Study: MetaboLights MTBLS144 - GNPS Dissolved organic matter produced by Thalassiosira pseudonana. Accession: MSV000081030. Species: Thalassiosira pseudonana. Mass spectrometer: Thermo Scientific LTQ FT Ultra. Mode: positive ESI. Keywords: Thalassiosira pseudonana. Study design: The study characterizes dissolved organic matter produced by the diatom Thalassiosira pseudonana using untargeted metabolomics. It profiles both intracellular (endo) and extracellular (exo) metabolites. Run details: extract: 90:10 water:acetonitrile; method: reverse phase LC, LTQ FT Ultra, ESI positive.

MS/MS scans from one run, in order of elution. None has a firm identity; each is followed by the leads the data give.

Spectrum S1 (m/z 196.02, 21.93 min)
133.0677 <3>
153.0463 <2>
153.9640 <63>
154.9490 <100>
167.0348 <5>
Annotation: Reads as inorganic or metal-containing ion.

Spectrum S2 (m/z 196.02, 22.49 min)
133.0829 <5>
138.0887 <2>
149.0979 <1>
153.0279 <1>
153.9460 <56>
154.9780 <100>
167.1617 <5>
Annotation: Reads as inorganic or metal-containing ion. A better scan would help confirm this.

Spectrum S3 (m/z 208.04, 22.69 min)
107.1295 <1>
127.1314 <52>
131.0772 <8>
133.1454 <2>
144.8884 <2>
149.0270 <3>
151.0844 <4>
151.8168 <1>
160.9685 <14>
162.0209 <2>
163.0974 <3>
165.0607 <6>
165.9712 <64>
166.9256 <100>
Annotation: Reads as inorganic or metal-containing ion. A better scan would help confirm this.

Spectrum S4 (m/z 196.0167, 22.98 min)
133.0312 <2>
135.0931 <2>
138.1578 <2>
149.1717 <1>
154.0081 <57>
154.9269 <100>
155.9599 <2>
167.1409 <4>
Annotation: Reads as inorganic or metal-containing ion. A better scan would help confirm this.

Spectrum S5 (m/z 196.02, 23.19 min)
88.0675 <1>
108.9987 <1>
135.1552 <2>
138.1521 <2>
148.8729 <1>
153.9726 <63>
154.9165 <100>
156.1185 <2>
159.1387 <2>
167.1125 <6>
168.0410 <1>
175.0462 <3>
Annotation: Reads as inorganic or metal-containing ion. A better scan would help confirm this.

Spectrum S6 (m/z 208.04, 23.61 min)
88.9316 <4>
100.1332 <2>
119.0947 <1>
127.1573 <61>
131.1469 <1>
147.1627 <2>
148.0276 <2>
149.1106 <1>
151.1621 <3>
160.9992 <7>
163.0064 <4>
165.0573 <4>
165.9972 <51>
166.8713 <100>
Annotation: Reads as inorganic or metal-containing ion. A better scan would help confirm this.

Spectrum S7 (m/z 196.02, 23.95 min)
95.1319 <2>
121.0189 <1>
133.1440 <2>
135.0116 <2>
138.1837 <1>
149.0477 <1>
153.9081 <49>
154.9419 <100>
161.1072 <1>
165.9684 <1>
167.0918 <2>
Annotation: Reads as inorganic or metal-containing ion. A better scan would help confirm this.

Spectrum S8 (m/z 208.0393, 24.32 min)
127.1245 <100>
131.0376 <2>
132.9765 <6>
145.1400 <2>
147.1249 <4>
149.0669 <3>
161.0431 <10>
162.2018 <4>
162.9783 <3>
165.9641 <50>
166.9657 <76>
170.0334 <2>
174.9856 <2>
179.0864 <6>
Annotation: Reads as inorganic or metal-containing ion. A better scan would help confirm this.

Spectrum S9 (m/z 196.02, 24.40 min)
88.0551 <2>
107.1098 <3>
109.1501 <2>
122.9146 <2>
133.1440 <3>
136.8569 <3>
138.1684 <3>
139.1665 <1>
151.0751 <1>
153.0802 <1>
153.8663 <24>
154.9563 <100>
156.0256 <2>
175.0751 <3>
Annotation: Reads as inorganic or metal-containing ion. A better scan would help confirm this.

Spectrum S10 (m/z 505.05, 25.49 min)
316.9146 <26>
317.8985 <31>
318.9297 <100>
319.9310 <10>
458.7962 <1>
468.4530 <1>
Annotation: Reads as inorganic or metal-containing ion. A better scan would help confirm this.

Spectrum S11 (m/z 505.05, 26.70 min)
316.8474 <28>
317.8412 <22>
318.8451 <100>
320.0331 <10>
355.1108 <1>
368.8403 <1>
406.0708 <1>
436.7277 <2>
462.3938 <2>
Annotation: Reads as inorganic or metal-containing ion.

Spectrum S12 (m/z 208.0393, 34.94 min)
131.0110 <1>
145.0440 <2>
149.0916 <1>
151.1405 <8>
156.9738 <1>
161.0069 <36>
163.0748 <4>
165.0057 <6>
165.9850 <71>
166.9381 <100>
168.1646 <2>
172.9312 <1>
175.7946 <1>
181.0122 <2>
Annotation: Reads as inorganic or metal-containing ion.
